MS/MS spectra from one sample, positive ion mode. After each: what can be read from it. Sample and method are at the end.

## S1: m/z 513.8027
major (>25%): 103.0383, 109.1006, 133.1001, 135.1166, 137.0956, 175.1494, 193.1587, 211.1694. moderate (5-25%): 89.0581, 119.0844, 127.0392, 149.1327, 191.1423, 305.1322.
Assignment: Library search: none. No formula scored well. Small ions: 103.0383 C4H7O3+, 89.0581 C4H9O2+. Elutes at 236 s.

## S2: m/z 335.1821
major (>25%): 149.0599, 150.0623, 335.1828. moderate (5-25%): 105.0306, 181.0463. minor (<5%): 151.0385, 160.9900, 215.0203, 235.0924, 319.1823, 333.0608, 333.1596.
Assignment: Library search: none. Tentative formulas, best first: C14H27N2O7+ 0.25. Elutes at 232 s.

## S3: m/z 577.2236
major (>25%): 577.2240 [C27H38NaO12+ (precursor)]. moderate (5-25%): 267.1555 [C13H24NaO4+], 337.1044 [C18H18NaO5+], 365.1335 [C20H22NaO5+]. minor (<5%): 167.0721 [C9H11O3+], 261.1086 [C13H18NaO4+], 265.1396 [C13H22NaO4+], 291.1200, 307.1476, 338.1080, 366.1357, 445.1784, 479.1615, 575.2151.
Assignment: Tentatively Ssioriside, COc1cc(CC(CO)C(COC2OCC(O)C(O)C2O)Cc2cc(OC)c(O)c(OC)c2)cc(OC)c1O or a related isomer (C27H38O12, [M+Na]+). This ion alone may not settle the call. (p = 0.51). Elutes at 208 s.

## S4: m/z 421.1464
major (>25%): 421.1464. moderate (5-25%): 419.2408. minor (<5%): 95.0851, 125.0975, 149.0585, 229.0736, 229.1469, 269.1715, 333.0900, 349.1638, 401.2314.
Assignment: Ion formula probably C19H26NaO9+. This scan alone may not settle the call. Elutes at 269 s.

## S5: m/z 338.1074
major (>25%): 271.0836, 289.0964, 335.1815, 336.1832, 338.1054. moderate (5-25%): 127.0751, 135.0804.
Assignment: Ion formula probably C18H18NaO5+. The selected precursor is its M+1 isotope peak. Elutes at 255 s.

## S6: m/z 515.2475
major (>25%): 127.0381 [C6H7O3+], 133.1009 [C10H13+], 137.0950 [C9H13O+], 191.1434 [C13H19O+], 193.1574 [C13H21O+], 513.2719. moderate (5-25%): 103.0386 [C4H7O3+], 121.1015 [C9H13+], 135.1151, 144.0766, 149.1334 [C11H17+], 173.1301, 177.1143 [C8H17O4+], 211.1708 [C13H23O2+].
Assignment: Likely formula C25H38O11 ([M+H]+, ion C25H39O11+). (p = 0.77). Elutes at 234 s.
Chance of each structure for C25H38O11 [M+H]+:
CC1=CC(=O)CC(C)(C)C1C=CC(C)OC1OC(CO)C(O)C(OC(=O)CC(C)(O)CC(=O)O)C1O (in silico) 0.09
CC1=CC(=O)CC(C)(C)C1C=CC(C)OC1OC(COC(=O)CC(C)(O)CC(=O)O)C(O)C(O)C1O (in silico) 0.05
other 0.86

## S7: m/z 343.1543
major (>25%): 105.0323 [C7H5O+], 163.0759 [C10H11O2+]. moderate (5-25%): 106.0310, 109.0640 [C7H9O+], 119.0871 [C9H11+], 147.0831, 149.0595 [C9H9O2+], 163.1099, 164.0742, 179.0697 [C10H11O3+].
Assignment: Tentatively Di(propylene glycol) dibenzoate, CC(COCC(C)OC(=O)c1ccccc1)OC(=O)c1ccccc1 (C20H22O5, [M+H]+). (p = 0.59). Elutes at 299 s.
Chance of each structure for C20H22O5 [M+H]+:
Di(propylene glycol) dibenzoate, CC(COCC(C)OC(=O)c1ccccc1)OC(=O)c1ccccc1 0.59
2-(2-benzoyloxypropoxy)propyl benzoate, CC(COC(=O)c1ccccc1)OCC(C)OC(=O)c1ccccc1 0.11
3-(3-benzoyloxypropoxy)propyl benzoate, O=C(OCCCOCCCOC(=O)c1ccccc1)c1ccccc1 0.10
2-(1-benzoyloxypropan-2-yloxy)propyl benzoate, CC(COC(=O)c1ccccc1)OC(C)COC(=O)c1ccccc1 0.09
other 0.11

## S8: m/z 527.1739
major (>25%): 181.0494 [C9H9O4+]. moderate (5-25%): 153.0539 [C8H9O3+], 182.0519, 185.0808 [C9H13O4+], 325.0906 [C15H17O8+]. minor (<5%): 140.0466, 154.0607, 155.0699, 199.0596 [C9H11O5+], 343.1016.
Assignment: Tentatively COc1cc(C(=O)OCC2OC(Oc3cc(OC)c(OC)c(OC)c3)C(O)C(O)C2O)cc(OC)c1O or a related isomer (C24H30O13, [M+H]+). (p = 0.53). Elutes at 224 s.
Chance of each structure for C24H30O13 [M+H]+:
COc1cc(C(=O)OCC2OC(Oc3cc(OC)c(OC)c(OC)c3)C(O)C(O)C2O)cc(OC)c1O 0.12
COc1cc(OC)c(OC2OC(COC(=O)c3cc(OC)c(O)c(OC)c3)C(O)C(O)C2O)c(OC)c1 (in silico) 0.04
other 0.84

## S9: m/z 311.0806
major (>25%): 108.0433, 156.0111 [C6H6NO2S+], 156.0765 [C6H10N3O2+]. moderate (5-25%): 92.0487 [C6H6N+], 149.0593 [C9H9O2+], 154.0607 [C6H8N3O2+], 155.0687, 157.0795, 173.0582, 218.0223, 245.1028 [C12H13N4O2+], 311.0804 [C12H15N4O4S+ (precursor)]. minor (<5%): 127.0505 [C5H7N2O2+], 230.0791.
Assignment: [M+H]+ of C12H14N4O4S, probably Sulfadimethoxine, COc1cc(NS(=O)(=O)c2ccc(N)cc2)nc(OC)n1. Class: Benzene and substituted derivatives. (p = 0.79). Elutes at 232 s.
Chance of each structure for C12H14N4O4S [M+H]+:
Sulfadimethoxine, COc1cc(NS(=O)(=O)c2ccc(N)cc2)nc(OC)n1 0.79
sulphamoprine, COc1cc(OC)nc(NS(=O)(=O)c2ccc(N)cc2)n1 0.09
Sulfadoxine, COc1ncnc(NS(=O)(=O)c2ccc(N)cc2)c1OC 0.05
other 0.07

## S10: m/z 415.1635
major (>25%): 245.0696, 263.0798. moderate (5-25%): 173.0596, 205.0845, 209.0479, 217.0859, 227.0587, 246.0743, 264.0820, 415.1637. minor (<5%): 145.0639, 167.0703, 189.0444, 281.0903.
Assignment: Reads as metal adduct ion. (p = 0.81). Elutes at 211 s.

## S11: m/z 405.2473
major (>25%): 97.1004 [C7H13+], 125.0956 [C8H13O+], 171.1017 [C9H15O3+], 189.1113 [C9H17O4+], 217.1443 [C11H21O4+], 227.1282 [C12H19O4+], 245.1386 [C12H21O5+], 387.2360 [C20H35O7+]. moderate (5-25%): 107.0841 [C8H11+], 135.0793 [C9H11O+], 143.1057 [C8H15O2+], 153.0915 [C9H13O2+], 369.2311 [C20H33O6+], 388.2361.
Assignment: Ion formula probably C20H37O8+. Elutes at 281 s.

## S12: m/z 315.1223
major (>25%): 105.0328 [C7H5O+], 149.0592 [C9H9O2+]. moderate (5-25%): 150.0631.
Assignment: Tentatively Diethylene glycol dibenzoate, O=C(OCCOCCOC(=O)c1ccccc1)c1ccccc1 (C18H18O5, [M+H]+). (p = 0.56). Elutes at 273 s.
Chance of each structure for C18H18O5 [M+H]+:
Diethylene glycol dibenzoate, O=C(OCCOCCOC(=O)c1ccccc1)c1ccccc1 0.56
other 0.44

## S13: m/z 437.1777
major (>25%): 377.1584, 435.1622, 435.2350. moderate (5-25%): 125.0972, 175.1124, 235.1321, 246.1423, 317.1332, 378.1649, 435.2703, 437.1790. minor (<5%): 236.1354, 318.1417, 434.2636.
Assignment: Likely formula C20H30O9 ([M+Na]+, ion C20H30NaO9+). Elutes at 288 s.

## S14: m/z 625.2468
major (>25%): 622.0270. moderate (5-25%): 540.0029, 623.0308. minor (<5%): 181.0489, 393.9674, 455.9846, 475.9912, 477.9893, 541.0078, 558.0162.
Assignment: Ion formula probably C30H41O14+. This scan alone may not settle the call. Much of the strong signal is not assigned to this ion. Elutes at 229 s.

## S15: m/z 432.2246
major (>25%): 125.0953 [C8H13O+], 171.1019 [C9H15O3+], 189.1111 [C9H17O4+], 227.1281 [C12H19O4+], 245.1383 [C12H21O5+]. moderate (5-25%): 97.1002 [C7H13+], 107.0840 [C8H11+], 149.0600 [C9H9O2+], 153.0914 [C9H13O2+], 228.1295, 235.1315 [C14H19O3+], 246.1414, 397.2204, 415.2333.
Assignment: Likely formula C20H30O9 ([M+NH4]+, ion C20H34NO9+). This ion alone may not settle the call. (p = 0.73). Elutes at 288 s.

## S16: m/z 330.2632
major (>25%): 105.0333 [C7H5O+], 149.0593 [C9H9O2+]. moderate (5-25%): 150.0621, 158.1541 [C9H20NO+]. minor (<5%): 159.1557, 184.1322.
Assignment: Likely formula C18H35NO4 ([M+H]+, ion C18H36NO4+). This scan alone may not settle the call. (p = 0.71). Elutes at 271 s.

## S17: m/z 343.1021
major (>25%): 105.0325 [C7H5O+], 163.0753 [C10H11O2+], 181.0492 [C9H9O4+]. moderate (5-25%): 106.0368, 125.0928, 140.0438, 149.0599 [C9H9O2+], 153.0552 [C8H9O3+], 164.0786, 182.0505, 215.0220, 247.0855. minor (<5%): 137.0597 [C8H9O2+], 171.0633.
Assignment: Tentatively COc1cc(C(=O)OCC2OC(O)C(O)C(O)C2O)cc(OC)c1O or a related isomer (C15H20O10, [M+H-H2O]+). (p = 0.51). Elutes at 224 s.
Chance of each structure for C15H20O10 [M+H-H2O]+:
COc1cc(C(=O)OCC2OC(O)C(O)C(O)C2O)cc(OC)c1O 0.30
Benzoic acid + 1O, 2MeO, O-Hex, COc1cc(C(=O)OC2OC(CO)C(O)C(O)C2O)cc(OC)c1O 0.08
COc1cc(C(=O)OC2C(O)OC(CO)C(O)C2O)cc(OC)c1O 0.05
COc1cc(C(=O)OC2C(O)C(O)OC(CO)C2O)cc(OC)c1O (in silico) 0.04
other 0.53

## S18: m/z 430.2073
major (>25%): 149.0603 [C9H9O2+], 235.1352 [C14H19O3+], 427.2278. moderate (5-25%): 105.0320 [C7H5O+], 111.0801 [C7H11O+], 113.0582 [C6H9O2+], 142.0771, 147.1134, 150.0624, 159.0635, 175.1120 [C12H15O+], 223.1028, 227.1271 [C12H19O4+], 428.2297.
Assignment: Likely formula C20H28O9 ([M+NH4]+, ion C20H32NO9+). (p = 0.88). Elutes at 286 s.

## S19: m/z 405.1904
major (>25%): 167.0688 [C9H11O3+]. moderate (5-25%): 131.0413, 133.0640 [C9H9O+], 135.0800 [C9H11O+], 161.0608 [C10H9O2+], 163.0722, 168.0745, 179.0675, 181.0547, 193.0863 [C11H13O3+], 405.1917 [C22H29O7+ (precursor)]. minor (<5%): 144.0556, 151.0398 [C8H7O3+], 389.1926.
Assignment: Likely formula C22H28O7 ([M+H]+, ion C22H29O7+). (p = 0.71). Elutes at 209 s.
Chance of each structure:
COc1cc(CCC(=O)CC(O)CCc2cc(OC)c(O)c(OC)c2)ccc1O as [M+H]+ 0.30
COc1cc(CCC2CC(O)CC(c3cc(OC)c(O)c(OC)c3)O2)ccc1O as [M+H]+ 0.09
5,5'-Dimethoxysecoisolariciresinol, COc1cc(CC(CO)C(CO)Cc2cc(OC)c(O)c(OC)c2)cc(OC)c1O as [M+H-H2O]+ 0.04
other 0.57

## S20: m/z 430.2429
major (>25%): 159.0656 [C7H11O4+], 216.1225 [C10H18NO4+]. moderate (5-25%): 115.0382 [C5H7O3+], 123.1158 [C9H15+], 217.1261, 242.1355, 430.2417 [C21H36NO8+ (precursor)]. minor (<5%): 81.0688, 84.0818, 99.0429, 102.0900, 160.0676, 181.0493, 298.1986.
Assignment: [M+H]+ of C21H35NO8, probably COC(=O)CCC(=O)OCCN1C(C)(C)CC(OC(=O)CCC(=O)OC)CC1(C)C. (p = 0.78). Elutes at 206 s.
Chance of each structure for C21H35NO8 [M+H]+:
COC(=O)CCC(=O)OCCN1C(C)(C)CC(OC(=O)CCC(=O)OC)CC1(C)C 0.78
other 0.22

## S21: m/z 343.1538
major (>25%): 105.0324 [C7H5O+], 163.0755 [C10H11O2+]. moderate (5-25%): 106.0350, 109.0994, 119.0823, 164.0814, 181.0473, 259.0818. minor (<5%): 127.1143, 135.1162 [C10H15+], 147.1196, 277.1006, 297.0738.
Assignment: Tentatively Di(propylene glycol) dibenzoate, CC(COCC(C)OC(=O)c1ccccc1)OC(=O)c1ccccc1 or a related isomer (C20H22O5, [M+H]+). This scan alone may not settle the call. (p = 0.69). Elutes at 239 s.
Chance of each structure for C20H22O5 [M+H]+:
Di(propylene glycol) dibenzoate, CC(COCC(C)OC(=O)c1ccccc1)OC(=O)c1ccccc1 0.39
2-(2-benzoyloxypropoxy)propyl benzoate, CC(COC(=O)c1ccccc1)OCC(C)OC(=O)c1ccccc1 0.22
3-(3-benzoyloxypropoxy)propyl benzoate, O=C(OCCCOCCCOC(=O)c1ccccc1)c1ccccc1 0.10
3-(2-benzoyloxypropoxy)propyl benzoate, CC(COCCCOC(=O)c1ccccc1)OC(=O)c1ccccc1 0.03
other 0.26

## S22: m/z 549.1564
major (>25%): 337.1041 [C18H18NaO5+]. moderate (5-25%): 233.0779 [C11H14NaO4+], 338.1069, 549.1569 [C24H30NaO13+ (precursor)]. minor (<5%): 181.0498, 234.0839, 339.1093.
Assignment: Tentatively COc1cc(C(=O)OCC2OC(Oc3cc(OC)c(OC)c(OC)c3)C(O)C(O)C2O)cc(OC)c1O or a related isomer (C24H30O13, [M+Na]+). This ion alone may not settle the call. (p = 0.52). Elutes at 225 s.

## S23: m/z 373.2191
major (>25%): 109.1005 [C8H13+], 135.1167 [C10H15+], 137.0962 [C9H13O+], 151.1490 [C11H19+], 175.1482 [C13H19+], 193.1584 [C13H21O+], 211.1688 [C13H23O2+]. moderate (5-25%): 109.0648 [C7H9O+], 119.0848 [C9H11+], 121.1005 [C9H13+], 123.0797 [C8H11O+], 133.0999 [C10H13+], 151.1109 [C10H15O+], 212.1718.
Assignment: Likely formula C19H32O7 ([M+H]+, ion C19H33O7+). (p = 0.96). Elutes at 215 s.
Chance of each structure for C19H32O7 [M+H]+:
CC1=CC(=O)CC(C)(C)C1CCC(C)OC1OC(CO)C(O)C(O)C1O 0.12
other 0.88

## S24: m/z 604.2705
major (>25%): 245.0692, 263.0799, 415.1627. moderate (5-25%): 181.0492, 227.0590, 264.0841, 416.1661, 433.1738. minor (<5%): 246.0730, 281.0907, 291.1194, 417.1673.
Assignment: Ion formula probably C30H39N5NaO7+. This ion alone may not settle the call. (p = 0.69). Elutes at 213 s.

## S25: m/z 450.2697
major (>25%): 125.0951 [C8H13O+], 171.1016 [C9H15O3+], 189.1123 [C9H17O4+], 227.1280 [C12H19O4+], 245.1379 [C12H21O5+], 415.2321 [C21H35O8+]. moderate (5-25%): 97.0985, 153.0912 [C9H13O2+], 228.1324, 246.1436, 397.2222 [C21H33O7+], 416.2371, 447.2367, 447.2761.
Assignment: Ion formula probably C21H40NO9+. Elutes at 293 s.

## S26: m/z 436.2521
major (>25%): 111.0814 [C7H11O+], 125.0954 [C8H13O+], 157.0855 [C8H13O3+], 175.0969 [C8H15O4+], 213.1112 [C11H17O4+], 227.1278 [C12H19O4+], 231.1235 [C11H19O5+], 245.1365 [C12H21O5+], 319.1526 [C18H23O5+], 383.2059 [C20H31O7+], 401.2143 [C20H33O8+], 433.2202, 433.2560, 434.2223.
Assignment: Ion formula probably C20H38NO9+. Elutes at 278 s.

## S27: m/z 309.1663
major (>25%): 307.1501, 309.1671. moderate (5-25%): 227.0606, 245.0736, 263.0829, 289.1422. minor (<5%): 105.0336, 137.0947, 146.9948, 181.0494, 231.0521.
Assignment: Likely formula C15H26O5 ([M+Na]+, ion C15H26NaO5+). Elutes at 216 s.

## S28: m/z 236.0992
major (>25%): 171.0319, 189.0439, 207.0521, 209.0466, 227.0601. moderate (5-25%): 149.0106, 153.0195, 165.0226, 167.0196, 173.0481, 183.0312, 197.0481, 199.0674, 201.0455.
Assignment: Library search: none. No formula scored well. Elutes at 293 s.

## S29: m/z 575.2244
major (>25%): 261.1110, 337.1043. moderate (5-25%): 262.1119, 338.1073, 365.1342 [C20H22NaO5+]. minor (<5%): 339.1087.
Assignment: Ion formula probably C31H36NaO9+. (p = 0.60). Elutes at 272 s.

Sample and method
Organism: Homo sapiens
MS platform: maXis
Preparation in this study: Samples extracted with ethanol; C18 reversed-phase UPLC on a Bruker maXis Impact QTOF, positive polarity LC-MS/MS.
Clinical group: healthy late preterm infant
Material: skin swab
Method: C18 RP-UPLC maXis Impact positive mode
